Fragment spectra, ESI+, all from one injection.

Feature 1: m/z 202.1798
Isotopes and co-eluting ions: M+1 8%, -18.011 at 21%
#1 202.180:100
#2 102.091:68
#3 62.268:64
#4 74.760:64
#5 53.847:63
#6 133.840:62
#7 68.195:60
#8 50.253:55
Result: Ion formula C11H24NO2+; adduct and structure open. A better scan would help confirm this. Some main peaks are unassigned, so the spectrum may be mixed. Eluted at 1.0 min. Collision energy 50.

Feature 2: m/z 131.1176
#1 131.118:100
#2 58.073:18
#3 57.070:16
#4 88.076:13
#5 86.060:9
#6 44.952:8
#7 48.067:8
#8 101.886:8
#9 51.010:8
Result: Ion C6H15N2O+, likely [M+H]+ of C6H14N2O; structure open. The spectrum may be mixed. Eluted at 1.0 min. Collision energy 50.

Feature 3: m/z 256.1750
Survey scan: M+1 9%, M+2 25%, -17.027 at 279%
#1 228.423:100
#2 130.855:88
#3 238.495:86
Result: Ion formula C10H26NO6+; adduct and structure open. Another ion of the same compound would help confirm this. Some main peaks are unassigned, so the spectrum may be mixed. Eluted at 1.0 min. Collision energy 50.

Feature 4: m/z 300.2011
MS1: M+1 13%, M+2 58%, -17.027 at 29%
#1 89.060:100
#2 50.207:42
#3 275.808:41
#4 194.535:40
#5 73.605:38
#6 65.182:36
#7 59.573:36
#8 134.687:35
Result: Ion formula C12H30NO7+; adduct and structure open. A better scan would help confirm this. Some main peaks are unassigned, so the spectrum may be mixed. Eluted at 1.0 min. Collision energy 50.

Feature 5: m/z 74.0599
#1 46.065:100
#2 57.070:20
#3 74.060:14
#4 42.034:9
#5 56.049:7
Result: Ion C3H8NO+, likely [M+H]+ of C3H7NO; structure open. The spectrum may be mixed. Eluted at 1.0 min. Collision energy 50.
Structure candidates for C3H7NO [M+H]+, most likely first: Dimethylformamide, CN(C)C=O 0.49; N-Methylacetamide, CNC(C)=O 0.11; none of these 0.40
Assigned peaks: 42.034 C2H4N+ loss of CH4O; 46.065 C2H8N+ loss of CO; 56.049 C3H6N+ loss of H2O; 74.060 C3H8NO+ (precursor)

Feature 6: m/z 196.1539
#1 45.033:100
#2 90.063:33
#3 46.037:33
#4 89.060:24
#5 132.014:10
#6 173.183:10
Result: [M+NH4]+ of C8H18O4; best candidate, uncertain: 2-[2-(2-Ethoxyethoxy)ethoxy]ethanol, CCOCCOCCOCCO. The spectrum may be mixed. Eluted at 1.0 min. Collision energy 50.
Structure candidates for C8H18O4 [M+NH4]+, most likely first: 2-[2-(2-Ethoxyethoxy)ethoxy]ethanol, CCOCCOCCOCCO 0.54; none of these 0.46
Assigned peaks: 45.033 C2H5O+; 89.060 C4H9O2+

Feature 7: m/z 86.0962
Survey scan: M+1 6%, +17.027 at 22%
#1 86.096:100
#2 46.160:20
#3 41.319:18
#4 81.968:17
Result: Ion formula C5H12N+; adduct and structure open. A better scan would help confirm this. Eluted at 1.0 min. Collision energy 50.

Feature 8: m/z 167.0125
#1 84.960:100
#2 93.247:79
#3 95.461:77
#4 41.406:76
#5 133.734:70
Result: Likely calcium adduct ion: CaC5H7N2O2+. A better scan would help confirm this. The spectrum may be mixed. Eluted at 1.0 min. Collision energy 50.

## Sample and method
Sample origin: Homo sapiens (uninfected)
MS platform: Thermo Orbitrap Exploris 240
Material: red blood cells
Time: 8 h
Dose: 41 µM
Health: uninfected
Sample: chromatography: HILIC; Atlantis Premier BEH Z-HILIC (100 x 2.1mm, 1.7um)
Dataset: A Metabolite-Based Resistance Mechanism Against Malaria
